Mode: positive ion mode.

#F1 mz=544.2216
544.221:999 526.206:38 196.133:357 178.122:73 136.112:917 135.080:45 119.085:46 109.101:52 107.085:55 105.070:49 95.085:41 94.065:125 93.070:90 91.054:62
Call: Formula candidates: C25H38NO10S+ (93% of fragment height). Fragments with one fitting formula: 136.112 C9H14N+, 109.101 C8H13+, 107.085 C8H11+, 105.070 C8H9+, 94.065 C6H8N+, 93.070 C7H9+, 91.054 C7H7+. It comes off at 545 s.

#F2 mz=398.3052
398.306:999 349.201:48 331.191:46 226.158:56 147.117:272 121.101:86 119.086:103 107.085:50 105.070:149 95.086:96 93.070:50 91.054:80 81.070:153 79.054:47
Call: Ion formula probably C26H40NO2+. It comes off at 581 s.
Assigned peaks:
m/z 79.054 C6H7+
m/z 81.070 C6H9+
m/z 91.054 C7H7+
m/z 93.070 C7H9+
m/z 95.086 C7H11+
m/z 105.070 C8H9+
m/z 107.085 C8H11+
m/z 119.086 C9H11+
m/z 147.117 C11H15+
m/z 226.158 C16H20N+
m/z 398.306 C26H40NO2+ (precursor)

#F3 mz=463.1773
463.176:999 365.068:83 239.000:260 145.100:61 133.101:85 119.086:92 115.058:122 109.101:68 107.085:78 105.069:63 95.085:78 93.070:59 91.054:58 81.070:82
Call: Fragments with one fitting formula: 133.101 C10H13+, 119.086 C9H11+, 109.101 C8H13+, 107.085 C8H11+, 105.069 C8H9+, 95.085 C7H11+, 93.070 C7H9+, 91.054 C7H7+, 81.070 C6H9+. It comes off at 583 s.

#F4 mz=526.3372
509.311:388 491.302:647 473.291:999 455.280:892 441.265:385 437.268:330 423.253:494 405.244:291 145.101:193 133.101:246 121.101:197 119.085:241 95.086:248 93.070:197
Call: Likely formula C28H44O8 ([M+NH4]+, ion C28H48NO8+). It comes off at 585 s.
Assigned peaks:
m/z 93.070 C7H9+
m/z 95.086 C7H11+
m/z 119.085 C9H11+
m/z 133.101 C10H13+
m/z 145.101 C11H13+
m/z 423.253 C27H35O4+
m/z 437.268 C28H37O4+
m/z 455.280 C28H39O5+
m/z 509.311 C28H45O8+

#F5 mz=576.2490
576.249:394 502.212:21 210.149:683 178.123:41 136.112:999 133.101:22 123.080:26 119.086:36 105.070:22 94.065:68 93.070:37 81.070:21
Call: Formula candidates: C22H42NO16+ (100% of fragment height); C35H34N3O5+ (100% of fragment height). If C22H42NO16+: fragments: 210.149 C12H20NO2+, 178.123 C11H16NO+. It comes off at 533 s.

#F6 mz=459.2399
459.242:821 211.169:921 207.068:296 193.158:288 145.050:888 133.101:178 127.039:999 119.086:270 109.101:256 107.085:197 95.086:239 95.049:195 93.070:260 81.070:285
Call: Fragments with one fitting formula: 145.050 C6H9O4+, 133.101 C10H13+, 127.039 C6H7O3+, 119.086 C9H11+, 109.101 C8H13+, 107.085 C8H11+, 95.086 C7H11+, 95.049 C6H7O+, 93.070 C7H9+, 81.070 C6H9+. It comes off at 573 s.

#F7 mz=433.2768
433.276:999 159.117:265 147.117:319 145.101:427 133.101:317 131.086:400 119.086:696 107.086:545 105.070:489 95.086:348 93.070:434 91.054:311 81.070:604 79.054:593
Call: Formula candidates: C26H41O3S+ (96% of fragment height). If C26H41O3S+: assigned ions: 159.117 C12H15+, 147.117 C11H15+, 145.101 C11H13+, 133.101 C10H13+, 131.086 C10H11+, 119.086 C9H11+, 107.086 C8H11+, 105.070 C8H9+, 95.086 C7H11+, 93.070 C7H9+, 91.054 C7H7+, 81.070 C6H9+, 79.054 C6H7+. It comes off at 581 s.

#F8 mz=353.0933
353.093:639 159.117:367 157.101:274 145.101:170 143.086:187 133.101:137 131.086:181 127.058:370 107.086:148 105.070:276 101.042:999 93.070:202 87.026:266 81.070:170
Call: Fragments with one fitting formula: 157.101 C12H13+, 145.101 C11H13+, 143.086 C11H11+, 133.101 C10H13+, 131.086 C10H11+, 107.086 C8H11+, 105.070 C8H9+, 93.070 C7H9+, 81.070 C6H9+. It comes off at 480 s.

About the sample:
Source given for the study: environmental samples
Mass spectrometer: Q Exactive
Study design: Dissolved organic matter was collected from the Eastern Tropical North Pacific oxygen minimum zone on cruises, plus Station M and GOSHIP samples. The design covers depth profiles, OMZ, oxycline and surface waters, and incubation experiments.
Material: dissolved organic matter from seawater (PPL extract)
Extract: solid phase extraction (PPL), methanol
Method: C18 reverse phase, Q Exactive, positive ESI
Study: Lab ETNP 2017 and 2018
